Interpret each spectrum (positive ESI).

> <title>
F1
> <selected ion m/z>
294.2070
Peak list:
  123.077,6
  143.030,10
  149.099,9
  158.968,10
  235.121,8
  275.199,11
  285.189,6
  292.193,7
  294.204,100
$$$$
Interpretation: Ion formula probably C15H29NNaO3+. Another ion of the same compound would help confirm this. It comes off at 347 s.

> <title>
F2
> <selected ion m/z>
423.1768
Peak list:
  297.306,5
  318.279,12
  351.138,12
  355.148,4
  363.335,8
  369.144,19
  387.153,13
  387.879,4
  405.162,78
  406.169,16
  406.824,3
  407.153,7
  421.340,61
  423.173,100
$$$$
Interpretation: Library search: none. No formula scored well. Neutral losses: 2 H2O to 387.153, 3 H2O to 369.144. It comes off at 349 s.

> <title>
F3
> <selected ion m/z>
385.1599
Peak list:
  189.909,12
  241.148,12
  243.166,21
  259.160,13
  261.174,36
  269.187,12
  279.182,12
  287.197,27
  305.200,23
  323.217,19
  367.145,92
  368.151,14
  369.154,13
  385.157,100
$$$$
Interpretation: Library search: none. No formula scored well. Neutral losses: SO3 to 305.200. It comes off at 352 s.

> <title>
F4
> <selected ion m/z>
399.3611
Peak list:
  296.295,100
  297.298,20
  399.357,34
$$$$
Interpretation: [M+H]+ of C23H46N2O3; probably pendecamaine, CCCCCCCCCCCCCCCC(=O)NCCC[N+](C)(C)CC(=O)[O-] or a near isomer. Class: Carboxylic acids and derivatives. Estimated probability 0.80. It comes off at 353 s.
Possible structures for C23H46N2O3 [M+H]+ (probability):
  pendecamaine, CCCCCCCCCCCCCCCC(=O)NCCC[N+](C)(C)CC(=O)[O-]: 0.80
  none of these: 0.20
Peak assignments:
  399.357 = C23H47N2O3+ (precursor)
  296.295 = C19H38NO+

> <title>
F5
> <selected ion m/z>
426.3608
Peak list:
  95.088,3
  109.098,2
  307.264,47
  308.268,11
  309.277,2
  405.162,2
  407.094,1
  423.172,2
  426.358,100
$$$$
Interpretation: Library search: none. Ranked ion formulas (unconfirmed): C25H48NO4+, score 0.28. It comes off at 353 s.

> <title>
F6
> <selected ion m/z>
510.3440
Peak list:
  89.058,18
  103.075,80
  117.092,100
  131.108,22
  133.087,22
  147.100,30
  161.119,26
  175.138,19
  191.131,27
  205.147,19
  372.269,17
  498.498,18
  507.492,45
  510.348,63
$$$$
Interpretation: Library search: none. No formula scored well. Small ions: 89.058 C4H9O2+. It comes off at 353 s.

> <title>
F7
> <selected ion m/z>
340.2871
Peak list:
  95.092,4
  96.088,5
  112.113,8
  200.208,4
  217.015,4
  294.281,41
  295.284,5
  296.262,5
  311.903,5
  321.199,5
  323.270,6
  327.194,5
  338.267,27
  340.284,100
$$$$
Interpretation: Ion formula probably C20H38NO3+. It comes off at 356 s.

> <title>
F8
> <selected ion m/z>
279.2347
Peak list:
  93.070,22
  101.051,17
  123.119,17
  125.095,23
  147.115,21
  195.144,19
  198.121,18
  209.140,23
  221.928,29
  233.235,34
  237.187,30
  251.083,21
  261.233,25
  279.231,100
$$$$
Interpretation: Ion formula probably C18H31O2+. This scan alone may not settle the call. Much of the strong signal is not assigned to this ion. It comes off at 356 s.

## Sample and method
Source: Homo sapiens
Instrument: maXis
Material: facial skin swab
Clinical group: healthy
Method: C18 reverse phase, ESI positive, maXis
Extract: ethanol-water 1:1
Project: Shiseido skin samples
Keywords: skin, beauty products
